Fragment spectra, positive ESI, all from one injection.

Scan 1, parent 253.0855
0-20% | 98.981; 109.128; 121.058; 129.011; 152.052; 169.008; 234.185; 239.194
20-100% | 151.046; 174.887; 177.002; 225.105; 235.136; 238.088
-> Tentative composition C16H13O3+. This scan alone may not settle the call. Some main peaks are unassigned, so the spectrum may be mixed. Eluted at 76.9 min. Energy setting: 35.

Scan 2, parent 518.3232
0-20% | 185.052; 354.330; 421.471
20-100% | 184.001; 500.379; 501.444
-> Tentative composition C26H49NO7P+. Some main peaks are unassigned, so the spectrum may be mixed. Eluted at 77.1 min. Energy setting: 35.

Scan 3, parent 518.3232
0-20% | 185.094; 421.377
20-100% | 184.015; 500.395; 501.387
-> Tentative composition C26H49NO7P+. Some main peaks are unassigned, so the spectrum may be mixed. Eluted at 77.2 min. Energy setting: 35.

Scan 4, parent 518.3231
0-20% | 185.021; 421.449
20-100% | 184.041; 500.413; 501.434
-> Tentative composition C26H49NO7P+. This scan alone may not settle the call. Some main peaks are unassigned, so the spectrum may be mixed. Eluted at 77.2 min. Energy setting: 35.

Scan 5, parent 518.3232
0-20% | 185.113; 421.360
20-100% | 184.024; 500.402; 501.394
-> Tentative composition C26H49NO7P+. Some main peaks are unassigned, so the spectrum may be mixed. Eluted at 77.3 min. Energy setting: 35.

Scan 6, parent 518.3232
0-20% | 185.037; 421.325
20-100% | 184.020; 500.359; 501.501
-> Tentative composition C26H49NO7P+. This scan alone may not settle the call. Some main peaks are unassigned, so the spectrum may be mixed. Eluted at 77.3 min. Energy setting: 35.

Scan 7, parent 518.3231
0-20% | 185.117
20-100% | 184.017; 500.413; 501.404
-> Tentative composition C26H49NO7P+. This scan alone may not settle the call. Some main peaks are unassigned, so the spectrum may be mixed. Eluted at 77.3 min. Energy setting: 35.

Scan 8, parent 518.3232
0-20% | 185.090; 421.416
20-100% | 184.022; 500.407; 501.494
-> Tentative composition C26H49NO7P+. This scan alone may not settle the call. Some main peaks are unassigned, so the spectrum may be mixed. Eluted at 77.4 min. Energy setting: 35.

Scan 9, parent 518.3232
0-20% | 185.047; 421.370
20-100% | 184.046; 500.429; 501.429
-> Tentative composition C26H49NO7P+. This scan alone may not settle the call. Some main peaks are unassigned, so the spectrum may be mixed. Eluted at 77.4 min. Energy setting: 35.

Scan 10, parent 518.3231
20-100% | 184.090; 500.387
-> Tentative composition C26H49NO7P+. This scan alone may not settle the call. Some main peaks are unassigned, so the spectrum may be mixed. Eluted at 77.4 min. Energy setting: 35.

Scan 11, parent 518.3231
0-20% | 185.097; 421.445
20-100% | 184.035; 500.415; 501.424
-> Tentative composition C26H49NO7P+. This scan alone may not settle the call. Some main peaks are unassigned, so the spectrum may be mixed. Eluted at 77.5 min. Energy setting: 35.

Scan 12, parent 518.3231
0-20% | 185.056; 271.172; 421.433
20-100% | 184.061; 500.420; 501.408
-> Tentative composition C26H49NO7P+. This scan alone may not settle the call. Some main peaks are unassigned, so the spectrum may be mixed. Eluted at 77.5 min. Energy setting: 35.

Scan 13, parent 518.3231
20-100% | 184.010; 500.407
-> Tentative composition C26H49NO7P+. This scan alone may not settle the call. Some main peaks are unassigned, so the spectrum may be mixed. Eluted at 77.5 min. Energy setting: 35.

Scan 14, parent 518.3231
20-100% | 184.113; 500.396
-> Tentative composition C26H49NO7P+. This scan alone may not settle the call. Some main peaks are unassigned, so the spectrum may be mixed. Eluted at 77.5 min. Energy setting: 35.

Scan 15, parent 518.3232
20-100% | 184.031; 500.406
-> Tentative composition C26H49NO7P+. This scan alone may not settle the call. Some main peaks are unassigned, so the spectrum may be mixed. Eluted at 77.6 min. Energy setting: 35.

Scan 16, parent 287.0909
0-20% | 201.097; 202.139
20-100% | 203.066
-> Tentative composition C16H15O5+. Some main peaks are unassigned, so the spectrum may be mixed. Eluted at 77.6 min. Energy setting: 35.

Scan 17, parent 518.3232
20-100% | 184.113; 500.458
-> Tentative composition C26H49NO7P+. This scan alone may not settle the call. Some main peaks are unassigned, so the spectrum may be mixed. Eluted at 77.6 min. Energy setting: 35.

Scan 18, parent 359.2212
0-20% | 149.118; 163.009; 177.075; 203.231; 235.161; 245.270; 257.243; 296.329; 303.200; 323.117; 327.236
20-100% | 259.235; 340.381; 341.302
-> Tentative composition C22H31O4+. This ion alone may not settle the call. Some main peaks are unassigned, so the spectrum may be mixed. Eluted at 78.2 min. Energy setting: 35.

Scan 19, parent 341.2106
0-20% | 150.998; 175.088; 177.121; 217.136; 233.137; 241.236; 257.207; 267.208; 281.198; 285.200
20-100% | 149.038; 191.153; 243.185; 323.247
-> Tentative composition C22H29O3+. This ion alone may not settle the call. Some main peaks are unassigned, so the spectrum may be mixed. Eluted at 78.2 min. Energy setting: 35.

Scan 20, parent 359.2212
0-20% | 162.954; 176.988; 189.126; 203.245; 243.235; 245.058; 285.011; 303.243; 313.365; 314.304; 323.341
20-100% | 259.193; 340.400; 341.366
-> Tentative composition C22H31O4+. This ion alone may not settle the call. Some main peaks are unassigned, so the spectrum may be mixed. Eluted at 78.2 min. Energy setting: 35.

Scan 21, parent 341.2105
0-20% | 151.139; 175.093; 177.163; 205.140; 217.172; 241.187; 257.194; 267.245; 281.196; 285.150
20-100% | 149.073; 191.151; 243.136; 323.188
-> Tentative composition C22H29O3+. This scan alone may not settle the call. Some main peaks are unassigned, so the spectrum may be mixed. Eluted at 78.3 min. Energy setting: 35.

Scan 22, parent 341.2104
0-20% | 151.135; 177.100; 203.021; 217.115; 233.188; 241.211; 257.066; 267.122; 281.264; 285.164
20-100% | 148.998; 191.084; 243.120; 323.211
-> Tentative composition C22H29O3+. This scan alone may not settle the call. Some main peaks are unassigned, so the spectrum may be mixed. Eluted at 78.3 min. Energy setting: 35.

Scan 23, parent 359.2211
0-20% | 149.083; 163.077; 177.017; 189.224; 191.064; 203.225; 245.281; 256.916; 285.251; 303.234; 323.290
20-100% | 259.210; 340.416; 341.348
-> Tentative composition C22H31O4+. This ion alone may not settle the call. Some main peaks are unassigned, so the spectrum may be mixed. Eluted at 78.3 min. Energy setting: 35.

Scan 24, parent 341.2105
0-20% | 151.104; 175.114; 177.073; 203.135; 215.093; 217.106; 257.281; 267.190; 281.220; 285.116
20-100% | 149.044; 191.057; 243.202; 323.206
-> Tentative composition C22H29O3+. This scan alone may not settle the call. Some main peaks are unassigned, so the spectrum may be mixed. Eluted at 78.3 min. Energy setting: 35.

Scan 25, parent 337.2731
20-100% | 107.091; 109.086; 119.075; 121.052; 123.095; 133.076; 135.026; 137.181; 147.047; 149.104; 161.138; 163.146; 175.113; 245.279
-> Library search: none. Formula: undetermined. Eluted at 78.3 min. Energy setting: 35.

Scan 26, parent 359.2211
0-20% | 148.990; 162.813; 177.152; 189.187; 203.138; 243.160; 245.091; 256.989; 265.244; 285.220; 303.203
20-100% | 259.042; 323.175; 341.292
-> Tentative composition C22H31O4+. This ion alone may not settle the call. Some main peaks are unassigned, so the spectrum may be mixed. Eluted at 78.4 min. Energy setting: 35.

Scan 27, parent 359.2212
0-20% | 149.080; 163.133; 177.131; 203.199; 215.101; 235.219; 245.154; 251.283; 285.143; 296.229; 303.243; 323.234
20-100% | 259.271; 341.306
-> Tentative composition C22H31O4+. Some main peaks are unassigned, so the spectrum may be mixed. Eluted at 78.4 min. Energy setting: 35.

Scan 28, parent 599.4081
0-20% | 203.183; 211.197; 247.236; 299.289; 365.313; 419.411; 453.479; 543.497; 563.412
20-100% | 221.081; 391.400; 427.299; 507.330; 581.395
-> Tentative composition C40H55O4+. Eluted at 78.6 min. Energy setting: 35.

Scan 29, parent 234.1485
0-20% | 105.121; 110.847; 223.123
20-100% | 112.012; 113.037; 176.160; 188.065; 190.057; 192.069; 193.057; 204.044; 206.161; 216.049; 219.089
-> Tentative composition C14H20NO2+. Some main peaks are unassigned, so the spectrum may be mixed. Eluted at 78.8 min. Energy setting: 35.

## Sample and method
Listed for the study as a whole: Petroselinum crispum, blank sample
Mass spectrometer: LTQ-FT (Thermo Fisher Scientific)
Run details: cultivar: Paramount; organism: Petroselinum crispum; tissue: shoot; treatment: cultivation shelf grown
Title: LC-MS analysis of parsley
